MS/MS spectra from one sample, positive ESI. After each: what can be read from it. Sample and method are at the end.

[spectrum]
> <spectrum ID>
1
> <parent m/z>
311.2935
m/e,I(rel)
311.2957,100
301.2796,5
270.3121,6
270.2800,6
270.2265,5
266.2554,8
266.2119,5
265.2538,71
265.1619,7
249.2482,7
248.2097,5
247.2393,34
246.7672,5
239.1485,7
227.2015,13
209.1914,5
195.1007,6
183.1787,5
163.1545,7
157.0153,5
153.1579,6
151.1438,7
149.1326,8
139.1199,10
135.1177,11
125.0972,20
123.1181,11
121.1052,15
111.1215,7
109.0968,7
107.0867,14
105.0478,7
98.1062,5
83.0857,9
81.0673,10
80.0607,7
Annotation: The ion is C20H39O2+. This scan alone may not settle the call. tR 623 s.

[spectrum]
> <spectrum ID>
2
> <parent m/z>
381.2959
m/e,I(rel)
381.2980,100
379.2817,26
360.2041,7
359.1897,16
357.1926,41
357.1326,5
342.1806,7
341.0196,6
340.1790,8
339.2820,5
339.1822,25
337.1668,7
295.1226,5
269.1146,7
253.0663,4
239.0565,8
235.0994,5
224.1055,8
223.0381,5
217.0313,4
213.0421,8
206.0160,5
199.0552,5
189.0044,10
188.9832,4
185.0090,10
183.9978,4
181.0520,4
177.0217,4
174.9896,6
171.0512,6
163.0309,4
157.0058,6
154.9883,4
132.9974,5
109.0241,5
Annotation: Best ion formula, uncertain: C21H42NaO4+. This scan alone may not settle the call. tR 637 s.

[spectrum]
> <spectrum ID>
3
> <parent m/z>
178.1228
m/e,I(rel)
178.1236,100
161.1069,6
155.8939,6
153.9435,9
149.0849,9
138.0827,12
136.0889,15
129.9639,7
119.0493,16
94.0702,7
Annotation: Best ion formula, uncertain: C11H16NO+. tR 641 s.

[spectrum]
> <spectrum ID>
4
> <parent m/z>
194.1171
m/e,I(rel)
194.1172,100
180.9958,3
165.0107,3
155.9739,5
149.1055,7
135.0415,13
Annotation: Best ion formula, uncertain: C11H16NO2+. tR 638 s.

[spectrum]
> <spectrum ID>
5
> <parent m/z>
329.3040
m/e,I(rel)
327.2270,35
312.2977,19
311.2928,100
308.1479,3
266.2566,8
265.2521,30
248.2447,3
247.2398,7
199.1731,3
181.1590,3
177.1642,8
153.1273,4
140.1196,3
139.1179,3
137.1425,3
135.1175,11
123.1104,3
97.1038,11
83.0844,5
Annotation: The ion is C20H41O3+. This scan alone may not settle the call. tR 633 s.
Annotated peaks: 83.0844 C6H11+; 135.1175 C10H15+ loss of C10H26O3; 153.1273 C10H17O+ loss of C10H24O2; 177.1642 C13H21+ loss of C7H20O3; 265.2521 C18H33O+ loss of C2H8O2; 311.2928 C20H39O2+ loss of H2O
Ranked candidates for C20H40O3 [M+H]+: Glycol stearate, CCCCCCCCCCCCCCCCCC(=O)OCCO: 0.30; omega-hydroxy-3,7,11,15-tetramethyl-hexadecanoate, CC(CO)CCCC(C)CCCC(C)CCCC(C)CC(=O)O: 0.15; 3-hydroxyeicosanoate, CCCCCCCCCCCCCCCCCC(O)CC(=O)O: 0.06; something else: 0.49

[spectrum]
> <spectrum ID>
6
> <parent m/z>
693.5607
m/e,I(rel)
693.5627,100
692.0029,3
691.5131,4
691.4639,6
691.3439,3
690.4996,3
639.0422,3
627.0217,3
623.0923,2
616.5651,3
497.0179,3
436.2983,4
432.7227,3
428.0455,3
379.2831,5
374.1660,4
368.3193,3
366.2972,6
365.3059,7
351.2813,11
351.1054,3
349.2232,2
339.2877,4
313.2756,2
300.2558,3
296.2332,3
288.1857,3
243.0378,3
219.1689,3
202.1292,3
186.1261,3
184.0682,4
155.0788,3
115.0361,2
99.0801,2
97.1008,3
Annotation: Low-mass fragments fit 97.1008 C7H13+. No formula scored well. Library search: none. tR 624 s.

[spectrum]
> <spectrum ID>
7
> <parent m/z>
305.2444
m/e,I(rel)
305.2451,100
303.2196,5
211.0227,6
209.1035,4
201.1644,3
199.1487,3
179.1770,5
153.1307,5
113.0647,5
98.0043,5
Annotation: The ion is C18H34NaO2+. Another ion of the same compound would help confirm this. tR 632 s.

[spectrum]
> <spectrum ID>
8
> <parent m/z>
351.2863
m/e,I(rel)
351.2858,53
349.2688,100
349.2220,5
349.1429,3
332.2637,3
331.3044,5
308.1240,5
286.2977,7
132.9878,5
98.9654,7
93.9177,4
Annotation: Best ion formula, uncertain: C20H40NaO3+. This scan alone may not settle the call. tR 639 s.

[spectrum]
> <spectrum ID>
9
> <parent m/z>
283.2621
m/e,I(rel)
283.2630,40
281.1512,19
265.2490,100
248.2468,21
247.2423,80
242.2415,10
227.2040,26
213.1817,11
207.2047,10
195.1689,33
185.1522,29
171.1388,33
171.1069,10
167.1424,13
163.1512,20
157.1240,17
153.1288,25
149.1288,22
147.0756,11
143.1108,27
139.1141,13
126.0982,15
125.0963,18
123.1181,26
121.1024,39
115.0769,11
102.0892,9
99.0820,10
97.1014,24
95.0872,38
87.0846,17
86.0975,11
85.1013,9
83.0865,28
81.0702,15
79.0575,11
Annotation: Losses from the precursor: 2 H2O to 247.2423. Low-mass fragments fit 171.1388 C10H19O2+, 125.0963 C8H13O+, 97.1014 C7H13+, 85.1013 C6H13+, 81.0702 C6H9+. No formula scored well. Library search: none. tR 634 s.

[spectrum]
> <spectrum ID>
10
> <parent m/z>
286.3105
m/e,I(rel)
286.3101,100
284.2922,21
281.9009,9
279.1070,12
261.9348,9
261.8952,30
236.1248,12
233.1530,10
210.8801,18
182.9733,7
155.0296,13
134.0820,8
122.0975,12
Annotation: Best ion formula, uncertain: C18H40NO+. This scan alone may not settle the call. tR 649 s.

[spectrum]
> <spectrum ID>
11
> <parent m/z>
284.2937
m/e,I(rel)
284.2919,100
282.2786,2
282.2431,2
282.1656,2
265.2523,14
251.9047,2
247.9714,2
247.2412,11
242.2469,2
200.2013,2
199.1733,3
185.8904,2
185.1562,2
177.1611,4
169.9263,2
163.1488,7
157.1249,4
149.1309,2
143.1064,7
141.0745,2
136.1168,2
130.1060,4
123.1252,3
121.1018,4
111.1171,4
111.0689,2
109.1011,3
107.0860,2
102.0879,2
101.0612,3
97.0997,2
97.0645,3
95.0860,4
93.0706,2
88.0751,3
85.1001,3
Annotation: Losses from the precursor: C3H6 to 242.2469. Low-mass fragments fit 111.1171 C8H15+, 88.0751 C4H10NO+, 85.1001 C6H13+. No formula scored well. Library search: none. tR 631 s.

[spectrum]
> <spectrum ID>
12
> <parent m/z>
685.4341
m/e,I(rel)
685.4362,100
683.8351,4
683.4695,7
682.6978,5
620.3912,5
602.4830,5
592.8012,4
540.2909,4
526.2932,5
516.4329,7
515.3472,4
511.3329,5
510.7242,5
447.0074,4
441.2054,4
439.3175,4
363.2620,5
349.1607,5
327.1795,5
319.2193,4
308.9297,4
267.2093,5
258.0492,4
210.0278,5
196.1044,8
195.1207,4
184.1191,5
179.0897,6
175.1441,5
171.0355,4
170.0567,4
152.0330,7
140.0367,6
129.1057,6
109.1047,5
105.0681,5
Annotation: Best ion formula, uncertain: C42H63NaO4P+. Another ion of the same compound would help confirm this. tR 649 s.

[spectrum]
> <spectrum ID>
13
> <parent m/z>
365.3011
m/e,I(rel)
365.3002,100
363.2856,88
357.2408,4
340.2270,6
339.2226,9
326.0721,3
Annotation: Best ion formula, uncertain: C21H42NaO3+. This scan alone may not settle the call. tR 632 s.

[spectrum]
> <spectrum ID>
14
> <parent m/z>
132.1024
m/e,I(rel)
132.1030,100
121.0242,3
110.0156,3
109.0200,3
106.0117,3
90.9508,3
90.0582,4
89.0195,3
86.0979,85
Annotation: Best ion formula, uncertain: C6H14NO2+. This scan alone may not settle the call. tR 624 s.

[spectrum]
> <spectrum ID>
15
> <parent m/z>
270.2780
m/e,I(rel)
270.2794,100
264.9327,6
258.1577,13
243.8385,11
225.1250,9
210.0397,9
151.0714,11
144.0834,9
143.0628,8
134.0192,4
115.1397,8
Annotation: Best ion formula, uncertain: C17H36NO+. This scan alone may not settle the call. tR 623 s.

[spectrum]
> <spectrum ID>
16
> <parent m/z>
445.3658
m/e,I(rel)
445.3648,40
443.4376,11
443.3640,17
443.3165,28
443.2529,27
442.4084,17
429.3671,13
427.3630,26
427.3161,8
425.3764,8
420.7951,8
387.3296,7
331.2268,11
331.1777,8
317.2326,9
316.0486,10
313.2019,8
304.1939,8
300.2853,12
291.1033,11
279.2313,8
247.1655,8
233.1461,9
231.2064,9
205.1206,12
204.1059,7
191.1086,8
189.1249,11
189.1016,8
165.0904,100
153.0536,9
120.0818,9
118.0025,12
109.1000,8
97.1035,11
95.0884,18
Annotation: Best ion formula, uncertain: C29H49O3+. Some main peaks are unassigned, so the spectrum may be mixed. tR 621 s.

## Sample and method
Source: Mus musculus
MS platform: maXis
Preparation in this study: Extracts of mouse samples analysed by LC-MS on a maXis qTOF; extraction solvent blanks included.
Sample: model: STAM; genotype: Iga knockout
Dataset: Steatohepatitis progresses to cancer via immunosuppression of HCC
